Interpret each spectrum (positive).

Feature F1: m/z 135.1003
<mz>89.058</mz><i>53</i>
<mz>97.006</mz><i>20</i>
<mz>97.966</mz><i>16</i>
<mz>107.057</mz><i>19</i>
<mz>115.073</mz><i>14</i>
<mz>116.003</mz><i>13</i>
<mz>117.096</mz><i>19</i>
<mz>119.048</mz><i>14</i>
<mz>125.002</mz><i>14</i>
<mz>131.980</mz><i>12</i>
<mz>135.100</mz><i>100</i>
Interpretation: Precursor loses C2H6O to 89.058. Low-mass fragments fit 89.058 C4H9O2+. Formula: undetermined. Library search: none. It comes off at 49 s.

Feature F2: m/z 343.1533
<mz>97.063</mz><i>7</i>
<mz>105.032</mz><i>39</i> [C7H5O+]
<mz>132.103</mz><i>12</i>
<mz>157.081</mz><i>7</i>
<mz>163.075</mz><i>100</i> [C10H11O2+]
<mz>163.107</mz><i>8</i>
<mz>164.081</mz><i>16</i>
<mz>181.081</mz><i>9</i>
<mz>183.099</mz><i>52</i>
<mz>185.106</mz><i>7</i>
<mz>203.124</mz><i>8</i>
<mz>211.105</mz><i>8</i>
<mz>270.115</mz><i>11</i>
<mz>288.193</mz><i>7</i>
Interpretation: [M+H]+ of C20H22O5; probably Di(propylene glycol) dibenzoate, CC(COCC(C)OC(=O)c1ccccc1)OC(=O)c1ccccc1 or a near isomer. It comes off at 51 s.
Candidates for C20H22O5 [M+H]+, with the chance of each: Di(propylene glycol) dibenzoate, CC(COCC(C)OC(=O)c1ccccc1)OC(=O)c1ccccc1: 43%; 3-(3-benzoyloxypropoxy)propyl benzoate, O=C(OCCCOCCCOC(=O)c1ccccc1)c1ccccc1: 6%; 2-(2-benzoyloxypropoxy)propyl benzoate, CC(COC(=O)c1ccccc1)OCC(C)OC(=O)c1ccccc1: 6%; none of these: 45%

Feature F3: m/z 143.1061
<mz>85.064</mz><i>11</i> [C5H9O+ (C3H6O lost)]
<mz>86.110</mz><i>4</i>
<mz>97.062</mz><i>5</i>
<mz>97.100</mz><i>18</i> [C7H13+ (CH2O2 lost)]
<mz>98.067</mz><i>6</i>
<mz>107.085</mz><i>21</i> [C8H11+ (2 H2O lost)]
<mz>107.107</mz><i>5</i>
<mz>109.879</mz><i>4</i>
<mz>125.061</mz><i>8</i>
<mz>125.095</mz><i>42</i> [C8H13O+ (H2O lost)]
<mz>125.984</mz><i>4</i>
<mz>127.082</mz><i>4</i>
<mz>130.160</mz><i>4</i>
<mz>143.106</mz><i>100</i> [C8H15O2+ precursor]
Interpretation: Ion C8H15O2+, likely [M+H]+ of C8H14O2; structure open. A better scan would help confirm this. It comes off at 51 s.
Candidates for C8H14O2 [M+H]+, with the chance of each: CCCC1CCCC(=O)O1: 20%; 2-hydroxy-2,5,5-trimethylcyclopentan-1-one, CC1(C)CCC(C)(O)C1=O: 4%; gamma-Octanolactone, CCCCC1CCC(=O)O1: 3%; 3,6-Octanedione, CCC(=O)CCC(=O)CC: 3%; none of these: 70%

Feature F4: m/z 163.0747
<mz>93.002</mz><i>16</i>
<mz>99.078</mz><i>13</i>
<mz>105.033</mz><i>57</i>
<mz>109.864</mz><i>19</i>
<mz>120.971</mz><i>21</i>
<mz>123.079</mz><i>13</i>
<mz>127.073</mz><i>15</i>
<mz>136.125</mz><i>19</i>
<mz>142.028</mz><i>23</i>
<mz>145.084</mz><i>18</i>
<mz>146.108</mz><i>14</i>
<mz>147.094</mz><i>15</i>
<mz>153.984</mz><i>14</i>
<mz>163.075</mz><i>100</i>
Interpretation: Composition C10H11O2+; not identified further. A better scan would help confirm this. Some main peaks are unassigned, so the spectrum may be mixed. It comes off at 54 s.

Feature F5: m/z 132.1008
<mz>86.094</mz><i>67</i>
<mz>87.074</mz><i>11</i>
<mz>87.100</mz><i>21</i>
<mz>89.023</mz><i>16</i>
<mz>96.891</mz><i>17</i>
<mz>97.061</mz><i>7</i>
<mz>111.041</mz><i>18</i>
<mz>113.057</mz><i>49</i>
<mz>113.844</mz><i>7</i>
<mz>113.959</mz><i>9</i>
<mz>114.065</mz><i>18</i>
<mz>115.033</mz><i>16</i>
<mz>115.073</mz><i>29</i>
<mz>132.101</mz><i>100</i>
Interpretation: Ion formula probably C6H14NO2+. It comes off at 56 s.

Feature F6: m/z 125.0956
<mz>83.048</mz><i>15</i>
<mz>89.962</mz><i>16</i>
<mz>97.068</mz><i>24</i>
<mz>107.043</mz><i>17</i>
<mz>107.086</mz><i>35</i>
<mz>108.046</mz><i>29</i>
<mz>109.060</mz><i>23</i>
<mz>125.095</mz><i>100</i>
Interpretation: Ion formula probably C8H13O+. It comes off at 56 s.

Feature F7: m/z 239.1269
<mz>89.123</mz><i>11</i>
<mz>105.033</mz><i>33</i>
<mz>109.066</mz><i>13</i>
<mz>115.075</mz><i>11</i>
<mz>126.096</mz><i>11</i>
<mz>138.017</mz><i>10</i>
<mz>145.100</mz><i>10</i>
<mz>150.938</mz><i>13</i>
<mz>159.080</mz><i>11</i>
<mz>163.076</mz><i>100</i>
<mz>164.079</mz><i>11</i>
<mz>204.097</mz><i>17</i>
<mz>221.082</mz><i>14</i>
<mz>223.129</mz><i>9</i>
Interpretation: Composition C13H19O4+; not identified further. A better scan would help confirm this. It comes off at 56 s.

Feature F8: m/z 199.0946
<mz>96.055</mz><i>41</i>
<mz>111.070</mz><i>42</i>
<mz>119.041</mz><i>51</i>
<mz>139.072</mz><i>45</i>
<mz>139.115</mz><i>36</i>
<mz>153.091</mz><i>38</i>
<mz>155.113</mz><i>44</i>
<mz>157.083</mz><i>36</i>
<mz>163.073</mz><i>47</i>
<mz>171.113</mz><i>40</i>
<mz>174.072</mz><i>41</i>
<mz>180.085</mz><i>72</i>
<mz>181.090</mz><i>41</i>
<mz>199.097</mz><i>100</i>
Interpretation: Precursor loses 2 H2O to 163.073, C2H2O to 157.083, C2H4O2 to 139.072. Formula: undetermined. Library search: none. It comes off at 57 s.

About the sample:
Species: Homo sapiens
Instrument: maXis
Preparation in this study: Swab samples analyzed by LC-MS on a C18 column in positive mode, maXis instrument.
Material: skin swab, eye
Method: C18 column, positive mode, maXis
Dataset: Surferbiome London
